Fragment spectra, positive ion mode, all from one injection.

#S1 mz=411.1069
strong (>30%): 205.0495 [C11H9O4+] 206.0572 [C11H10O4+•]
medium (5-30%): 173.0233 187.0389 [C11H7O3+] 191.0338 [C10H7O4+] 207.0648 [C11H11O4+] 219.0649 [C12H11O4+] 319.0600 [C19H11O5+ (C3H8O3 lost)]
weak (<5%): 291.0648 [C18H11O4+] 379.0806
What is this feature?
Ion formula probably C22H19O8+. (p = 0.52). tR 5.2 min.

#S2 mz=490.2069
strong (>30%): 207.0652 [C11H11O4+]
medium (5-30%): 147.0439 [C9H7O2+] 175.0390 [C10H7O3+] 193.0496 [C10H9O4+]
What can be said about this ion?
Ion formula probably C25H32NO9+. (p = 0.51). tR 5.2 min.

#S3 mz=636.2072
strong (>30%): 175.0389 [C10H7O3+] 207.0651 [C11H11O4+] 363.0860 [C21H15O6+]
medium (5-30%): 147.0440 [C9H7O2+] 191.0702 [C11H11O3+] 193.0495 [C10H9O4+] 303.0649 [C19H11O4+] 309.1118 [C19H17O4+] 331.0599 [C20H11O5+] 335.0910 [C20H15O5+] 337.1067 [C20H17O5+] 381.0967 [C21H17O7+] 395.1125 [C22H19O7+]
weak (<5%): 165.0547 [C9H9O3+]
Best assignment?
Ion C33H34NO12+, likely [M+NH4]+ of C33H30O12; structure open. (p = 0.84). tR 5.2 min.

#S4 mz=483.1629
strong (>30%): 217.0835 [C11H14NaO3+] 245.0783 [C12H14NaO4+] 451.1371 [C23H24NaO8+ (CH4O lost)] 483.1674 [C24H28NaO9+ (precursor)]
medium (5-30%): 198.0287 [C10H7NaO3+•] 213.0520 [C11H10NaO3+] 229.0470 [C11H10NaO4+] 244.0705 311.2577 391.1149 [C21H20NaO6+ (C3H8O3 lost)] 395.1469 [C21H24NaO6+ (C3H4O3 lost)] 419.1094 423.1414 [C22H24NaO7+ (C2H4O2 lost)] 437.1175
Annotation?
Ion formula probably C24H28NaO9+. (p = 0.62). tR 5.2 min.
Structure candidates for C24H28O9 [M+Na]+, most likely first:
COC(=O)C=CC1=CC2C(=O)C(OC)(OC)C1C(C(=O)OC)C2c1ccc(OC)c(OC)c1 35%
not listed 65%

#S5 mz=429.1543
strong (>30%): 191.0702 [C11H11O3+]
medium (5-30%): 159.0440 [C10H7O2+] 161.0597 [C10H9O2+] 175.0389 [C10H7O3+] 189.0546 [C11H9O3+] 190.0624 [C11H10O3+•] 206.0565 207.0633 221.0806 [C12H13O4+] 347.0911 [C21H15O5+ (C2H10O3 lost)] 365.1018 [C21H17O6+ (C2H8O2 lost)] 397.1280 [C22H21O7+ (CH4O lost)]
weak (<5%): 337.1065 429.1529 [C23H25O8+ (precursor)]
Best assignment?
Ion C23H25O8+, likely [M+H]+ of C23H24O8; structure open. (p = 0.88). tR 5.2 min.
Structure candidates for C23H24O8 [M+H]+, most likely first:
COC(=O)C=Cc1ccc(OCOc2ccc(C=CC(=O)OC)cc2OC)c(OC)c1 18%
COC(=O)C=Cc1cc(OC)c2c(c1)C(C(=O)OC)C(c1ccc(OC)c(OC)c1)O2 7%
not listed 75%

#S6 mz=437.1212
strong (>30%): 437.1204 [C22H22NaO8+ (precursor)]
medium (5-30%): 197.0215 [C10H6NaO3+] 198.0292 [C10H7NaO3+•] 199.0362 [C10H8NaO3+] 203.1431 [C14H19O+] 229.0470 [C11H10NaO4+] 230.0509 231.0644 393.1311 [C21H22NaO6+ (CO2 lost)] 405.0933
weak (<5%): 203.0685 [C10H12NaO3+] 207.0647 [C11H11O4+] 213.1274 [C15H17O+] 373.0684
Which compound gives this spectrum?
Ion C22H22NaO8+, likely [M+Na]+ of C22H22O8; structure open. (p = 0.85). tR 5.3 min.

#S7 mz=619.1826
strong (>30%): 175.0389 [C10H7O3+] 193.0496 [C10H9O4+] 207.0652 [C11H11O4+] 363.0856
medium (5-30%): 147.0440 [C9H7O2+] 189.0552 [C11H9O3+] 190.0625 [C11H10O3+•] 191.0704 [C11H11O3+] 205.0497 [C11H9O4+] 303.0637 309.1107 335.0898 337.1060 395.1120 [C22H19O7+]
Best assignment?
Ion formula probably C33H31O12+. (p = 0.75). tR 5.3 min.

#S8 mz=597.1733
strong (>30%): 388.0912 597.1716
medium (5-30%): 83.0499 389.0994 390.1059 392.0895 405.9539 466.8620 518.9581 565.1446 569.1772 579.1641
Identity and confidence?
Ion formula probably C32H30NaO10+. This ion alone may not settle the call. tR 5.3 min.

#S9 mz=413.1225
strong (>30%): 175.0389 [C10H7O3+] 193.0495 [C10H9O4+] 207.0651 [C11H11O4+]
medium (5-30%): 147.0439 [C9H7O2+] 165.0546 [C9H9O3+] 303.0650 [C19H11O4+] 363.0859 [C21H15O6+ (CH6O2 lost)]
Best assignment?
Ion formula probably C22H21O8+. (p = 0.59). tR 5.3 min.

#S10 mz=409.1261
strong (>30%): 203.0678 [C10H12NaO3+] 229.0471 [C11H10NaO4+] 409.1262 [C21H22NaO7+ (precursor)]
medium (5-30%): 147.0440 [C9H7O2+] 175.0729 [C9H12NaO2+] 197.0209 [C10H6NaO3+] 198.0285 202.0600 [C10H11NaO3+•] 381.1309 [C20H22NaO6+ (CO lost)]
weak (<5%): 204.0751 230.0545 363.1205 [C20H20NaO5+ (CH2O2 lost)]
Annotation?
Ion C21H22NaO7+, likely [M+Na]+ of C21H22O7; structure open. (p = 0.84). tR 5.3 min.

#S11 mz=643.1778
strong (>30%): 231.0626 [C11H12NaO4+]
medium (5-30%): 199.0365 [C10H8NaO3+] 203.0678 [C10H12NaO3+] 229.0471 [C11H10NaO4+] 437.1204 [C22H22NaO8+]
weak (<5%): 213.0521 [C11H10NaO3+]
What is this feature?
Ion C33H32NaO12+, likely [M+Na]+ of C33H32O12; structure open. (p = 0.80). tR 5.3 min.

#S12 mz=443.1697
strong (>30%): 189.0546 [C11H9O3+] 221.0807 [C12H13O4+]
medium (5-30%): 161.0597 [C10H9O2+] 191.0702 [C11H11O3+] 193.0858 [C11H13O3+] 287.0699 291.1013 [C19H15O3+] 315.0648 319.0962 347.0912 [C21H15O5+ (C3H12O3 lost)] 351.1226 [C21H19O5+ (C3H8O3 lost)] 379.1174 [C22H19O6+ (C2H8O2 lost)] 411.1440 [C23H23O7+ (CH4O lost)] 443.1698 [C24H27O8+ (precursor)]
Which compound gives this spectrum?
Ion formula probably C24H27O8+. (p = 0.66). tR 5.3 min.

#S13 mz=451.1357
strong (>30%): 217.0834 [C11H14NaO3+] 245.0783 [C12H14NaO4+]
medium (5-30%): 189.0546 [C11H9O3+] 213.0522 [C11H10NaO3+] 229.0469 [C11H10NaO4+] 419.1095 451.1385 [C23H24NaO8+ (precursor)]
weak (<5%): 231.0630 [C11H12NaO4+]
What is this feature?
Ion C23H24NaO8+, likely [M+Na]+ of C23H24O8; structure open. (p = 0.86). tR 5.3 min.

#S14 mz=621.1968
strong (>30%): 149.0597 [C9H9O2+] 177.0546 [C10H9O3+] 191.0703 [C11H11O3+]
medium (5-30%): 207.0652 [C11H11O4+] 209.0807 [C11H13O4+] 289.0846 305.0805 [C19H13O4+] 333.0762 [C20H13O5+] 337.1080 [C20H17O5+] 347.0915 [C21H15O5+] 365.1022 [C21H17O6+] 383.1121 [C21H19O7+]
weak (<5%): 159.0441 [C10H7O2+] 380.1209
Best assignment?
Ion C33H33O12+, likely [M+H]+ of C33H32O12; structure open. This ion alone may not settle the call. (p = 0.75). tR 5.3 min.

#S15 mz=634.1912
strong (>30%): 205.0495 [C11H9O4+] 207.0652 [C11H11O4+]
medium (5-30%): 175.0393 [C10H7O3+] 191.0341 [C10H7O4+] 206.0574 [C11H10O4+•] 319.0599 [C19H11O5+] 335.0912 [C20H15O5+] 347.0548 [C20H11O6+] 361.0709 [C21H13O6+] 379.0806 411.1075 [C22H19O8+]
weak (<5%): 173.0236 189.0544 [C11H9O3+] 219.0637
What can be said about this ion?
Ion formula probably C33H32NO12+. (p = 0.61). tR 5.3 min.

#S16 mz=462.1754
strong (>30%): 207.0651 [C11H11O4+]
medium (5-30%): 119.0858 [C9H11+] 120.0891 147.0440 [C9H7O2+] 175.0389 [C10H7O3+] 193.0495 [C10H9O4+]
weak (<5%): 135.0805 [C9H11O+]
Annotation?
Ion C23H28NO9+, likely [M+NH4]+ of C23H24O9; structure open. (p = 0.79). tR 5.3 min.

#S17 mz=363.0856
strong (>30%): 303.0650 [C19H11O4+ (C2H4O2 lost)] 363.0860 [C21H15O6+ (precursor)]
medium (5-30%): 247.0752 [C17H11O2+] 275.0701 [C18H11O3+ (C3H4O3 lost)] 331.0598 [C20H11O5+ (CH4O lost)]
weak (<5%): 90.9771 219.0803 [C16H11O+]
Identity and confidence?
Ion formula probably C21H15O6+. (p = 0.81). tR 5.3 min.

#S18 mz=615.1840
strong (>30%): 201.0522 [C10H10NaO3+] 202.0602 [C10H11NaO3+•] 203.0677 [C10H12NaO3+] 229.0470 [C11H10NaO4+] 409.1265 [C21H22NaO7+] 571.1923 615.1835 [C32H32NaO11+ (precursor)]
medium (5-30%): 204.0756 [C10H13NaO3+•] 253.0461 377.1024 [C22H17O6+] 379.1149 [C20H20NaO6+] 435.1019 447.1054 [C23H20NaO8+] 583.1603 [C31H28NaO10+ (CH4O lost)]
Identity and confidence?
Ion formula probably C32H32NaO11+. (p = 0.72). tR 5.3 min.

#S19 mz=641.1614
strong (>30%): 229.0470 [C11H10NaO4+] 435.1048 [C22H20NaO8+] 597.1731 [C32H30NaO10+ (CO2 lost)]
medium (5-30%): 227.0308 228.0390 [C11H9NaO4+•] 230.0540 231.0636 [C11H12NaO4+] 390.1068 436.1125 553.1837 [C31H30NaO8+ (C2O4 lost)] 565.1461 [C31H26NaO9+ (C2H4O3 lost)]
What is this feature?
Ion formula probably C33H30NaO12+. This ion alone may not settle the call. (p = 0.71). tR 5.3 min.

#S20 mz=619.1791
strong (>30%): 175.0390 [C10H7O3+] 207.0653 [C11H11O4+]
medium (5-30%): 147.0441 [C9H7O2+] 193.0496 [C10H9O4+] 205.0494 [C11H9O4+] 206.0531 335.0909 363.0855 381.0945 395.1116
weak (<5%): 165.0545 [C9H9O3+]
What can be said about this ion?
Ion formula probably C33H31O12+. (p = 0.75). tR 5.4 min.

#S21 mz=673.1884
strong (>30%): 259.0576 [C12H12NaO5+]
medium (5-30%): 423.1413 [C22H24NaO7+] 467.1308 [C23H24NaO9+] 673.1880 [C34H34NaO13+ (precursor)]
weak (<5%): 435.1051 [C22H20NaO8+]
What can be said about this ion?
Ion formula probably C34H34NaO13+. (p = 0.68). tR 5.4 min.

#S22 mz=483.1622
strong (>30%): 245.0782 [C12H14NaO4+] 451.1360 [C23H24NaO8+ (CH4O lost)]
medium (5-30%): 213.0520 [C11H10NaO3+] 217.0835 [C11H14NaO3+] 423.1408 [C22H24NaO7+ (C2H4O2 lost)]
weak (<5%): 483.1634 [C24H28NaO9+ (precursor)]
Which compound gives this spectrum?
Ion formula probably C24H28NaO9+. (p = 0.62). tR 5.4 min.
Structure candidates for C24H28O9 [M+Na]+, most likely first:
COC(=O)C=CC1=CC2C(=O)C(OC)(OC)C1C(C(=O)OC)C2c1ccc(OC)c(OC)c1 36%
not listed 64%

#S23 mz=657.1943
strong (>30%): 217.0834 [C11H14NaO3+] 229.0470 [C11H10NaO4+] 245.0782 [C12H14NaO4+] 657.1940 [C34H34NaO12+ (precursor)]
medium (5-30%): 197.0209 [C10H6NaO3+] 213.0521 [C11H10NaO3+] 401.0613 419.1098 [C22H20NaO7+] 433.0873 435.1043 451.1374 [C23H24NaO8+]
weak (<5%): 625.1671
What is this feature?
Ion formula probably C34H34NaO12+. This ion alone may not settle the call. (p = 0.63). tR 5.4 min.

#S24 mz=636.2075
strong (>30%): 207.0651 [C11H11O4+]
medium (5-30%): 147.0440 [C9H7O2+] 175.0389 [C10H7O3+] 193.0495 [C10H9O4+] 363.0860 [C21H15O6+] 381.0965 [C21H17O7+] 395.1123 [C22H19O7+]
weak (<5%): 335.0910 [C20H15O5+]
Identity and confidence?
Ion C33H34NO12+, likely [M+NH4]+ of C33H30O12; structure open. (p = 0.87). tR 5.4 min.

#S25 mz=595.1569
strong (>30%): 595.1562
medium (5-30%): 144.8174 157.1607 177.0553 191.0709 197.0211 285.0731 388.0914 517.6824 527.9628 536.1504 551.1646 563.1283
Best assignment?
Ion formula probably C32H28NaO10+. A better scan would help confirm this. tR 5.4 min.

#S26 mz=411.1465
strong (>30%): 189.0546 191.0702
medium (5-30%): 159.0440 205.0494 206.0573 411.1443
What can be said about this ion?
Ranked ion formulas (unconfirmed): C20H27O7S+ 0.22. tR 5.4 min.

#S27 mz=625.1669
strong (>30%): 401.0994 [C22H18NaO6+]
medium (5-30%): 207.0656 [C11H11O4+] 419.1106 [C22H20NaO7+] 549.1548 581.1768 607.1612 625.1670 [C33H30NaO11+ (precursor)]
Best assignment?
Ion formula probably C33H30NaO11+. This ion alone may not settle the call. (p = 0.73). tR 5.4 min.

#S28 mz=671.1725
strong (>30%): 259.0575 [C12H12NaO5+] 465.1156 [C23H22NaO9+]
medium (5-30%): 228.0393 [C11H9NaO4+•] 229.0471 [C11H10NaO4+] 231.0262 [C10H8NaO5+] 260.0650 261.0733 [C12H14NaO5+] 390.1064 422.1340 433.0898 [C22H18NaO8+] 434.0966 435.1030 627.1844 [C33H32NaO11+ (CO2 lost)] 671.1736 [C34H32NaO13+ (precursor)]
Annotation?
Ion formula probably C34H32NaO13+. (p = 0.66). tR 5.4 min.

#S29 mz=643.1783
strong (>30%): 231.0626 [C11H12NaO4+]
medium (5-30%): 199.0365 [C10H8NaO3+] 202.0600 203.0675 [C10H12NaO3+] 229.0471 [C11H10NaO4+] 437.1203 [C22H22NaO8+]
weak (<5%): 213.0517 [C11H10NaO3+]
Annotation?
Ion C33H32NaO12+, likely [M+Na]+ of C33H32O12; structure open. (p = 0.80). tR 5.4 min.

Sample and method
Source: Stachytarpheta cayennensis
Instrument: Q Exactive
Run details: extract: methanol-water (4:1); latitude and longitude as deposited: 21.63 N, 158.05 W; method: C18 reverse phase, positive mode, Q Exactive; material: plant
Dataset: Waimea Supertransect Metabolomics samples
